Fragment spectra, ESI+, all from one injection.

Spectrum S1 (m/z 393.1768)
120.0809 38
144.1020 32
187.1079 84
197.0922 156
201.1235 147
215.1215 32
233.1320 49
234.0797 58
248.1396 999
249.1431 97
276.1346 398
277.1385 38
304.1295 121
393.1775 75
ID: Best ion formula, uncertain: C18H25N4O6+. RT = 182 s.
Assigned peaks: 187.1079: C8H15N2O3+; 197.0922: C9H13N2O3+; 201.1235: C9H17N2O3+; 248.1396: C13H18N3O2+; 276.1346: C14H18N3O3+; 304.1295: C15H18N3O4+; 393.1775: C18H25N4O6+ precursor

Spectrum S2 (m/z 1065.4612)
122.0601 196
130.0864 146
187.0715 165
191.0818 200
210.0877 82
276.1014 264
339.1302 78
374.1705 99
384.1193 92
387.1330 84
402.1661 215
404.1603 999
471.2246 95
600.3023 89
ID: Best ion formula, uncertain: C50H70N6NaO18+. This ion alone may not settle the call. RT = 183 s.
Assigned peaks: 122.0601: C7H8NO+; 130.0864: C6H12NO2+; 187.0715: C7H11N2O4+; 191.0818: C10H11N2O2+; 210.0877: C9H12N3O3+; 276.1014: C18H14NO2+; 384.1193: C19H18N3O6+; 402.1661: C20H24N3O6+; 404.1603: C23H22N3O4+

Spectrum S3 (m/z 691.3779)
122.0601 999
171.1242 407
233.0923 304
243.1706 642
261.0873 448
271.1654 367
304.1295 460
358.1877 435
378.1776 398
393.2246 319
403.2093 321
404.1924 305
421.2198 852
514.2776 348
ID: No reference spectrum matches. No formula scored well. By mass alone: 171.1242 C7H15N4O+, 122.0601 C7H8NO+. RT = 183 s

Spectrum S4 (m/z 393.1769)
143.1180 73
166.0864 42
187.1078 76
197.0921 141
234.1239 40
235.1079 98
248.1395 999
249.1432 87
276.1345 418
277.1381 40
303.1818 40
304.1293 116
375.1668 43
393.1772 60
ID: Best ion formula, uncertain: C18H25N4O6+. RT = 188 s.
Assigned peaks: 143.1180: C7H15N2O+; 166.0864: C9H12NO2+; 187.1078: C8H15N2O3+; 197.0921: C9H13N2O3+; 235.1079: C12H15N2O3+; 248.1395: C13H18N3O2+; 276.1345: C14H18N3O3+; 303.1818: C16H23N4O2+; 304.1293: C15H18N3O4+; 375.1668: C18H23N4O5+; 393.1772: C18H25N4O6+ precursor

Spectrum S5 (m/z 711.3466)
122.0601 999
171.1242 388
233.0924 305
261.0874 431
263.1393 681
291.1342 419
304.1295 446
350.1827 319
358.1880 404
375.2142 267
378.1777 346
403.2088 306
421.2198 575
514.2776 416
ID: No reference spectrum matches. Candidate ion formulas, none certain: C34H47N8O9+ (score 0.11, explains 100%). By mass alone: 171.1242 C7H15N4O+, 122.0601 C7H8NO+. RT = 190 s

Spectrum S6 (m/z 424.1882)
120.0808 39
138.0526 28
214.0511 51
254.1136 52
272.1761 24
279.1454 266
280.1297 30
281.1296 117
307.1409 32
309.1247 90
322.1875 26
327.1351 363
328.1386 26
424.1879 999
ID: C18H31N3NaO5S+; most likely C18H31N3O5S as [M+Na]+. No structure assigned. Likely class: Carboxylic acids and derivatives. This ion alone may not settle the call. RT = 191 s.
Assigned peaks: 120.0808: C8H10N+; 138.0526: C5H9NNaO2+; 214.0511: C7H13NNaO3S+; 254.1136: C11H16N3O4+; 280.1297: C13H18N3O4+; 281.1296: C12H22N2NaO2S+; 309.1247: C13H22N2NaO3S+; 327.1351: C13H24N2NaO4S+; 424.1879: C18H31N3NaO5S+ precursor

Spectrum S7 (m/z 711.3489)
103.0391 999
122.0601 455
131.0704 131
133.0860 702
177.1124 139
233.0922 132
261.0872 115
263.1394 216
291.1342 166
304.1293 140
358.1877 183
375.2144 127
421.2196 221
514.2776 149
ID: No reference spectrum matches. No formula scored well. By mass alone: 133.0860 C6H13O3+, 131.0704 C6H11O3+, 122.0601 C7H8NO+, 103.0391 C4H7O3+. Often a marker: 133.0860 (polyethylene glycol unit); isomers are possible. RT = 193 s

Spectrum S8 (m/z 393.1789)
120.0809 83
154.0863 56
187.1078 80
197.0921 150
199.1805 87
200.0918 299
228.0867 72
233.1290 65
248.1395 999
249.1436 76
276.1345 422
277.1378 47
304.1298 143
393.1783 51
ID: Best ion formula, uncertain: C18H25N4O6+. RT = 198 s.
Assigned peaks: 120.0809: C8H10N+; 154.0863: C8H12NO2+; 187.1078: C8H15N2O3+; 197.0921: C9H13N2O3+; 200.0918: C9H14NO4+; 228.0867: C10H14NO5+; 233.1290: C13H17N2O2+; 248.1395: C13H18N3O2+; 276.1345: C14H18N3O3+; 304.1298: C15H18N3O4+; 393.1783: C18H25N4O6+ precursor

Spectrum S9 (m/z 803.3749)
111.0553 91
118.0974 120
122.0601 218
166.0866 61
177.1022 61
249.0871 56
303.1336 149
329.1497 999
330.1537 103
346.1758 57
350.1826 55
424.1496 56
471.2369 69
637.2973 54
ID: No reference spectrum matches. No formula scored well. By mass alone: 166.0866 C9H12NO2+, 122.0601 C7H8NO+, 118.0974 C4H12N3O+, 111.0553 C5H7N2O+. RT = 202 s

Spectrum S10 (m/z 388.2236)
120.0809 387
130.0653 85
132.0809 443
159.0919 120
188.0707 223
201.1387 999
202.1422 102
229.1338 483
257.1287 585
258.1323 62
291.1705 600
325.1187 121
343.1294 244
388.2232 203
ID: C21H30N3O4+; most likely C21H29N3O4 as [M+H]+. No structure assigned. RT = 205 s.
Assigned peaks: 120.0809: C8H10N+; 130.0653: C9H8N+; 132.0809: C9H10N+; 159.0919: C10H11N2+; 188.0707: C11H10NO2+; 201.1387: C13H17N2+; 229.1338: C14H17N2O+; 257.1287: C15H17N2O2+; 291.1705: C16H23N2O3+; 388.2232: C21H30N3O4+ precursor

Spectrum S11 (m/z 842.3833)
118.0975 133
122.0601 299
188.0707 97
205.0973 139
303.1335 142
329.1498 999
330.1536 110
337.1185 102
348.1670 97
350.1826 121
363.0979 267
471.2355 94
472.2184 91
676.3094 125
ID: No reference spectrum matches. No formula scored well. By mass alone: 122.0601 C7H8NO+, 118.0975 C4H12N3O+. RT = 208 s

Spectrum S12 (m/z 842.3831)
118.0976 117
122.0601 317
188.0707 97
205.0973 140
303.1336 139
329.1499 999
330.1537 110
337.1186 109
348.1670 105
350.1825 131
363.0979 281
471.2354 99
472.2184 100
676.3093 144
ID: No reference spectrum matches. No formula scored well. By mass alone: 122.0601 C7H8NO+, 118.0976 C4H12N3O+. RT = 213 s

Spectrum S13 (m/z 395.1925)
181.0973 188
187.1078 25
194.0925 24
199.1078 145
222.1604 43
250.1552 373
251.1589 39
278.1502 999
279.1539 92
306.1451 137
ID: C18H27N4O6+; most likely C18H26N4O6 as [M+H]+. No structure assigned. RT = 216 s.
Assigned peaks: 181.0973: C9H13N2O2+; 199.1078: C9H15N2O3+; 222.1604: C12H20N3O+; 250.1552: C13H20N3O2+; 278.1502: C14H20N3O3+; 306.1451: C15H20N3O4+

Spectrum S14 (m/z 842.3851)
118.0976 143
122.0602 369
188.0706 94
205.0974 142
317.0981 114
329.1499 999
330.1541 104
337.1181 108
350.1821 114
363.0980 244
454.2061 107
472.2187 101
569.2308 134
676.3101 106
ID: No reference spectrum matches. No formula scored well. By mass alone: 122.0602 C7H8NO+, 118.0976 C4H12N3O+. RT = 219 s

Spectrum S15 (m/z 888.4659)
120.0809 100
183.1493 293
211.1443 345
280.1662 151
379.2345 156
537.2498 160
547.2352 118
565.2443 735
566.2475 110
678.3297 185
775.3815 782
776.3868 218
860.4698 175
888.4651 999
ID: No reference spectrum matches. No formula scored well. Mass differences fit CO to 860.4698. By mass alone: 120.0809 C8H10N+. RT = 219 s

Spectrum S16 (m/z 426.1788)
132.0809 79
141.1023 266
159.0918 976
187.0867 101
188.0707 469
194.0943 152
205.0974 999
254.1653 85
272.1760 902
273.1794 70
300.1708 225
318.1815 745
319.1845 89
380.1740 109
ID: [M+H]+ of C19H28N3O6P; a weak lead is CCOP(=O)(O)NC(CC(C)C)C(=O)NC(Cc1c[nH]c2ccccc12)C(=O)O or something close to it. RT = 219 s.
Assigned peaks: 132.0809: C9H10N+; 141.1023: C7H13N2O+; 159.0918: C10H11N2+; 187.0867: C11H11N2O+; 188.0707: C11H10NO2+; 194.0943: C7H17NO3P+; 205.0974: C11H13N2O2+; 254.1653: C16H20N3+; 272.1760: C16H22N3O+; 300.1708: C17H22N3O2+; 318.1815: C17H24N3O3+; 380.1740: C18H27N3O4P+
Ranked candidates for C19H28N3O6P [M+H]+: CCOP(=O)(O)NC(CC(C)C)C(=O)NC(Cc1c[nH]c2ccccc12)C(=O)O: 0.35; none of these: 0.65

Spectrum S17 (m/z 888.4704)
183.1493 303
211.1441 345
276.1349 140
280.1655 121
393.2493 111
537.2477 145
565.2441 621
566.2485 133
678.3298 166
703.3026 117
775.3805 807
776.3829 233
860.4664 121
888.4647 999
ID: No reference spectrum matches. No formula scored well. RT = 220 s

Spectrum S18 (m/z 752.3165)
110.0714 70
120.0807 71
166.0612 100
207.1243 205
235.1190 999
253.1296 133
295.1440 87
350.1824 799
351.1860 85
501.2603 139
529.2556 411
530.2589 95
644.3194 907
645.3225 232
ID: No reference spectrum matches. Candidate ion formulas, none certain: C38H50N5O7S2+ (score 0.11, explains 100%). By mass alone: 120.0807 C8H10N+, 110.0714 C5H8N3+. RT = 220 s

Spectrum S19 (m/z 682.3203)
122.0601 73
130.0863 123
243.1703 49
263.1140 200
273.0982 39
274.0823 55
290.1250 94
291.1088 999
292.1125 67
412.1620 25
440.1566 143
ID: Best ion formula, uncertain: C31H45N7NaO9+. This ion alone may not settle the call. RT = 222 s.
Assigned peaks: 122.0601: C7H8NO+; 130.0863: C6H12NO2+; 243.1703: C12H23N2O3+; 263.1140: C12H15N4O3+; 290.1250: C13H16N5O3+; 440.1566: C21H22N5O6+

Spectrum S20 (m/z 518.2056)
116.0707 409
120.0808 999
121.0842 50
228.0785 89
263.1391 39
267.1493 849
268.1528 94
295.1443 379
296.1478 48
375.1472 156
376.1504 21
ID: C25H33N3O7P+; most likely C25H32N3O7P as [M+H]+. No structure assigned. RT = 241 s.
Assigned peaks: 116.0707: C5H10NO2+; 120.0808: C8H10N+; 228.0785: C10H15NO3P+; 267.1493: C17H19N2O+; 295.1443: C18H19N2O2+; 375.1472: C19H24N2O4P+

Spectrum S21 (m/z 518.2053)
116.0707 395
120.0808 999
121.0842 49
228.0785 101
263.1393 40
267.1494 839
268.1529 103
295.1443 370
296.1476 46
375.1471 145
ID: C25H33N3O7P+; most likely C25H32N3O7P as [M+H]+. No structure assigned. RT = 246 s.
Assigned peaks: 116.0707: C5H10NO2+; 120.0808: C8H10N+; 228.0785: C10H15NO3P+; 263.1393: C14H19N2O3+; 267.1494: C17H19N2O+; 295.1443: C18H19N2O2+; 375.1471: C19H24N2O4P+

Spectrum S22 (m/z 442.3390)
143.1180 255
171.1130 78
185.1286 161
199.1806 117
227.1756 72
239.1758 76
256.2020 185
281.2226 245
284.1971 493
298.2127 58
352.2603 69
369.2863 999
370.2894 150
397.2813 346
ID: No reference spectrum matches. Candidate ion formulas, none certain: C22H44N5O4+ (score 0.27, explains 88%). Mass differences fit C2H7N to 397.2813. By mass alone: 171.1130 C8H15N2O2+, 143.1180 C7H15N2O+. RT = 273 s

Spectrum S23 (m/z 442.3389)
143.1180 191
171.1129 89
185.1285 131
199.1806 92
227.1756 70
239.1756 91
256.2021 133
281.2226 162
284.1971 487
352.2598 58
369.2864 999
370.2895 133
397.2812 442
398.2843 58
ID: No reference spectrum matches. Candidate ion formulas, none certain: C22H44N5O4+ (score 0.27, explains 89%). Mass differences fit C2H7N to 397.2812. By mass alone: 171.1129 C8H15N2O2+, 143.1180 C7H15N2O+. RT = 283 s

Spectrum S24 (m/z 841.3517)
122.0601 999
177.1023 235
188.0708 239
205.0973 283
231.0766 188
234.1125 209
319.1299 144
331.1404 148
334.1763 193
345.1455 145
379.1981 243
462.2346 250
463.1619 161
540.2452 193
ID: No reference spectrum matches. No formula scored well. By mass alone: 122.0601 C7H8NO+. RT = 302 s

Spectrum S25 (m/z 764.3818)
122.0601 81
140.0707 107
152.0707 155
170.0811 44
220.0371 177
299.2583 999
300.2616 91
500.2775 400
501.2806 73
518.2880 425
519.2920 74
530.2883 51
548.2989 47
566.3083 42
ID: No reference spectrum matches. No formula scored well. By mass alone: 152.0707 C8H10NO2+, 140.0707 C7H10NO2+, 122.0601 C7H8NO+. RT = 392 s

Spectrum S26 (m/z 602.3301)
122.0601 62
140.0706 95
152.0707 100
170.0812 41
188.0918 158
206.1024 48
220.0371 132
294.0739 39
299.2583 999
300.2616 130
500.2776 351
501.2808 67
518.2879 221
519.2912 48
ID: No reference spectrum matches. Candidate ion formulas, none certain: C26H53NO12P+ (score 0.41, explains 94%); C31H49NNaO9+ (score 0.20, explains 94%). By mass alone: 152.0707 C8H10NO2+, 140.0706 C7H10NO2+, 122.0601 C7H8NO+. RT = 406 s

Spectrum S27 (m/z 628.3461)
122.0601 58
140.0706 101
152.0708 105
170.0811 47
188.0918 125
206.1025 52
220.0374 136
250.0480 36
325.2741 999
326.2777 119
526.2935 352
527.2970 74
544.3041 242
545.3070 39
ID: C28H55NO12P+; most likely C28H54NO12P as [M+H]+. No structure assigned. RT = 419 s.
Assigned peaks: 122.0601: C7H8NO+; 140.0706: C7H10NO2+; 152.0708: C8H10NO2+; 170.0811: C8H12NO3+; 188.0918: C8H14NO4+; 206.1025: C8H16NO5+; 220.0374: C7H11NO5P+; 325.2741: C20H37O3+; 526.2935: C27H45NO7P+; 544.3041: C27H47NO8P+

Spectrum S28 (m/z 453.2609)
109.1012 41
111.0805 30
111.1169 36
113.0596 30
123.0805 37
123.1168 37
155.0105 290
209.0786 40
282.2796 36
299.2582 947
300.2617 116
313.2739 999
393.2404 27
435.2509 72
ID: A weak lead: LPG 15:0, C21H43O9P, [M+H-H2O]+. RT = 429 s.
Assigned peaks: 109.1012: C8H13+; 155.0105: C3H8O5P+; 299.2582: C18H35O3+; 313.2739: C19H37O3+; 435.2509: C21H40O7P+

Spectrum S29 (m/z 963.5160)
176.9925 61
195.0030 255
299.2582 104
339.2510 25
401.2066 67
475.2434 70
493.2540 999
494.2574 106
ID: Best ion formula, uncertain: C42H86NaO18P2+. RT = 438 s.
Assigned peaks: 176.9925: C3H7NaO5P+; 195.0030: C3H9NaO6P+; 299.2582: C18H35O3+; 401.2066: C18H35NaO6P+

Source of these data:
Species: Streptomyces sp. BK042
Mass spectrometer: Q Exactive
Sample metadata: material: culture supernatant; extract: methanol-water (1:1); medium: R2A; strain: Streptomyces sp. BK042; method: C18 reverse phase, positive mode, Q Exactive
Project: Populus trees 153 microbial isolates
